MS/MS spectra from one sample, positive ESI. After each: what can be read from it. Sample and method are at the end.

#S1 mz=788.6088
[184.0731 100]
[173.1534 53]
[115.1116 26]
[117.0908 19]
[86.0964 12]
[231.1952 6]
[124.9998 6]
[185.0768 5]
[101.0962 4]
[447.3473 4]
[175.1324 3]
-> Small ions: 173.1534 C10H21O2+, 117.0908 C6H13O2+, 115.1116 C7H15O+, 86.0964 C5H12N+. RT 387 s.

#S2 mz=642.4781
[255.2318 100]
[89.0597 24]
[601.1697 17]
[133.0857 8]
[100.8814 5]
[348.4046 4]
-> [M+NH4]+ of C32H64O11; a weak lead is CCCCCCCCCCCCCC(=O)OCCOCCOCCOCCOCCOCCOCCOCCOCCO or something close to it. Class: Fatty Acyls. RT 364 s.
Ranked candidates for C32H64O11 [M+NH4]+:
- 0.70 CCCCCCCCCCCCCC(=O)OCCOCCOCCOCCOCCOCCOCCOCCOCCO
- 0.30 none of these
Assigned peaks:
- 255.2318: C16H31O2+
- 133.0857: C6H13O3+
- 89.0597: C4H9O2+

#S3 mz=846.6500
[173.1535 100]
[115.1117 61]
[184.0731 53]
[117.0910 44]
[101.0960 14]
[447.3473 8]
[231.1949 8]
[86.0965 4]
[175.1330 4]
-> Small ions: 173.1535 C10H21O2+, 117.0910 C6H13O2+, 115.1117 C7H15O+, 101.0960 C6H13O+. RT 402 s.

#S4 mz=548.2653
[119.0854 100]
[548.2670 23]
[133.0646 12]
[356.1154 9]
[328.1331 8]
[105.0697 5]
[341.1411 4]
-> Small ions: 119.0854 C9H11+, 105.0697 C8H9+. RT 392 s.

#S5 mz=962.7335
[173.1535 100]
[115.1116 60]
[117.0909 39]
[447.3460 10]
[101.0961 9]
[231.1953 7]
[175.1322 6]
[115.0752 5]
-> Ion formula probably C49H104NO16+. RT 423 s.
Ranked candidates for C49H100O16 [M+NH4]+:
- 0.13 CCCCOCC(C)OCC(C)OCC(C)OCC(C)OCC(C)OCC(C)OCC(C)OCC(C)OCC(C)OCC(C)OCC(C)OCC(C)OCC(C)OCC(C)OCC(C)O (in silico)
- 0.87 none of these
Assigned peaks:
- 447.3460: C28H47O4+
- 231.1953: C13H27O3+
- 175.1322: C9H19O3+
- 173.1535: C10H21O2+
- 117.0909: C6H13O2+
- 115.1116: C7H15O+
- 115.0752: C6H11O2+
- 101.0961: C6H13O+

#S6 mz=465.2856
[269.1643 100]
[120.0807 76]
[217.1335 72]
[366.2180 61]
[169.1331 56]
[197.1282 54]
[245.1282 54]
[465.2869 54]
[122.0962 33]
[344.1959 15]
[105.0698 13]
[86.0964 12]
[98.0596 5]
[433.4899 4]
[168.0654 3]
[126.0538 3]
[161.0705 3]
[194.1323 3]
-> Ion formula probably C27H37N4O3+. RT 188 s.
Assigned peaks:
- 465.2869: C27H37N4O3+ precursor
- 366.2180: C22H28N3O2+
- 344.1959: C19H26N3O3+
- 269.1643: C17H21N2O+
- 245.1282: C14H17N2O2+
- 217.1335: C13H17N2O+
- 197.1282: C10H17N2O2+
- 169.1331: C9H17N2O+
- 122.0962: C8H12N+
- 120.0807: C8H10N+
- 105.0698: C8H9+
- 98.0596: C5H8NO+
- 86.0964: C5H12N+

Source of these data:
Organism or sample type: Homo sapiens
Instrument: Q Exactive
Extract: methanol-water (1:1)
Method: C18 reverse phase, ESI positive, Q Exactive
Material: tooth powder
Clinical group: no disease reported
Study: phase2 1000 teeth
